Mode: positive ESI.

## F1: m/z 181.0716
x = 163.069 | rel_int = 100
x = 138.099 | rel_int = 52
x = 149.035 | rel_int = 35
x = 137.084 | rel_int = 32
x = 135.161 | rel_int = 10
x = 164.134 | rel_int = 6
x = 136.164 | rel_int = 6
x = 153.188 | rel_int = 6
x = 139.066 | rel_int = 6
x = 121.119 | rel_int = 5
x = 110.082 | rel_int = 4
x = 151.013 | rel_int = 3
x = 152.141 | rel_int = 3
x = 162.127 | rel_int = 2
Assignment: Tentative composition C7H9N4O2+. This scan alone may not settle the call. Some main peaks are unassigned, so the spectrum may be mixed. It comes off at 524 s.

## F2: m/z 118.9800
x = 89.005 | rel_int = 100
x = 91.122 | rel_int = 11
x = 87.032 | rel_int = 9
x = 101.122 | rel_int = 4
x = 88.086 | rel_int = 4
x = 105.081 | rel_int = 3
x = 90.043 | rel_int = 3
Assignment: Likely inorganic or metal-containing ion. This scan alone may not settle the call. (p = 0.78). It comes off at 524 s.

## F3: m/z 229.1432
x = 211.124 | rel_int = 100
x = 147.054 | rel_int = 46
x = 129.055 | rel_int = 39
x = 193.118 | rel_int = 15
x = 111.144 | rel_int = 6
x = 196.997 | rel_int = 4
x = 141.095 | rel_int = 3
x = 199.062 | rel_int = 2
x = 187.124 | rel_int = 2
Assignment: The ion is C12H21O4+. This scan alone may not settle the call. Some main peaks are unassigned, so the spectrum may be mixed. It comes off at 524 s.

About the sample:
Source: Homo sapiens
MS platform: LTQ Orbitrap Velos (Thermo Scientific)
Study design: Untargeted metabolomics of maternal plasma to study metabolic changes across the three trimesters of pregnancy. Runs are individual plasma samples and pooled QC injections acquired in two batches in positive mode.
Material: maternal plasma
Project: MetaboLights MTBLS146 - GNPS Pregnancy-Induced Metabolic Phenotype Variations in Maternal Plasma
Tags: Homo sapiens
MassIVE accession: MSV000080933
